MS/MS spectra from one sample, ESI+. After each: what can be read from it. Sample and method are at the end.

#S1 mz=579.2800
131.077; 0.054
171.111; 0.034
183.115; 0.058
197.125; 0.040
222.133; 0.036
230.990; 0.178
249.002; 0.130
273.164; 0.049
301.145; 0.093
323.038; 0.034
341.050; 0.076 <C9H18NaO10S+>
353.265; 1.000 <C19H38NaO4+>
354.270; 0.281
355.268; 0.052
481.311; 0.051
501.303; 0.053 <C24H46NaO9+ (loss of CH2O2S)>
561.273; 0.037
579.282; 0.184 <precursor>
Best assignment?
Likely the lipid SQMG 16:0 (C25H48O11S, [M+Na]+). Confidence 0.73. It comes off at 7.2 min.

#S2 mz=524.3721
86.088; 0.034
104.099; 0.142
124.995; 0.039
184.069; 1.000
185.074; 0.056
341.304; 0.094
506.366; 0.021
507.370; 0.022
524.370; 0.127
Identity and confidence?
Composition C26H55NO7P+; not identified further. A better scan would help confirm this. It comes off at 7.1 min.

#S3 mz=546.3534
86.087; 0.062
104.099; 0.261
142.933; 0.044
146.977; 0.172
184.069; 0.038
207.993; 0.055
341.306; 0.219 <C21H41O3+>
342.305; 0.049
443.256; 0.030
487.224; 0.030
487.280; 1.000 <C23H45NaO7P+ (loss of C3H9N)>
488.279; 0.183
489.285; 0.051
546.351; 0.208 <precursor>
Which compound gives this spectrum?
A weak lead: LPC 18:0, C26H54NO7P, [M+Na]+. Confidence 0.69. It comes off at 7.2 min.

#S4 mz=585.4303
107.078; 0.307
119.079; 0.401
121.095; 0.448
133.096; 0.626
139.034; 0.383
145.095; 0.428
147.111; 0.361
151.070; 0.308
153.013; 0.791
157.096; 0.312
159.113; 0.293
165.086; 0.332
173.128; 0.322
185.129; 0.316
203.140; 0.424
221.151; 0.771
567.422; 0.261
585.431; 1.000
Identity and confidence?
Ion formula probably C40H57O3+. A better scan would help confirm this. Some main peaks are unassigned, so the spectrum may be mixed. It comes off at 6.9 min.

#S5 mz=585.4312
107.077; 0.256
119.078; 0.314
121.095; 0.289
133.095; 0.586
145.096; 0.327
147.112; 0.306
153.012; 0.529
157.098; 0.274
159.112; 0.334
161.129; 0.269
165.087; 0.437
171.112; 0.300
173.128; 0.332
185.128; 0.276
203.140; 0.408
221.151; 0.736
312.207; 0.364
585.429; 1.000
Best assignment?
Ion C40H57O3+, likely [M+H]+ of C40H56O3; structure open. Some main peaks are unassigned, so the spectrum may be mixed. It comes off at 7.0 min.

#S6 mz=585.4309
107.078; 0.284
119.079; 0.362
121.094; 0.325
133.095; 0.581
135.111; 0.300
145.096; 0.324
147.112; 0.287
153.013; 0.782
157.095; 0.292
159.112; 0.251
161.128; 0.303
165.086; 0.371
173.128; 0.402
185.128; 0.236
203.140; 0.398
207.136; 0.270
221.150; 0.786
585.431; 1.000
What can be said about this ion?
Ion C40H57O3+, likely [M+H]+ of C40H56O3; structure open. Some main peaks are unassigned, so the spectrum may be mixed. It comes off at 6.9 min.

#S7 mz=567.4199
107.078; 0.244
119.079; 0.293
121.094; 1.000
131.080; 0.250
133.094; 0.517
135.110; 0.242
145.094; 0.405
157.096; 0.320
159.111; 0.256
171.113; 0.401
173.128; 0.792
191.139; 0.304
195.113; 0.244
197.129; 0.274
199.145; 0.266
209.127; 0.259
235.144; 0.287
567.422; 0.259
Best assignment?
Composition C40H55O2+; not identified further. A better scan would help confirm this. Some main peaks are unassigned, so the spectrum may be mixed. It comes off at 7.2 min.

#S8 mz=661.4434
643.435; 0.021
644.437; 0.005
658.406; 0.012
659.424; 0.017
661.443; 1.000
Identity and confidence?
Ion C40H62NaO6+, likely [M+Na]+ of C40H62O6; structure open. It comes off at 6.9 min.

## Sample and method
Species: Kyphosus hawaiiensis
MS platform: maXis
Preparation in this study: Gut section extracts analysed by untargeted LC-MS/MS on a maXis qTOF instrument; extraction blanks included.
Material: hindgut
Setting: wild-caught
Treatment: wild diet
Project: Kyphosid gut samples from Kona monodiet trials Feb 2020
Tags: fish, seaweed, digestion, metabolomics
Accession: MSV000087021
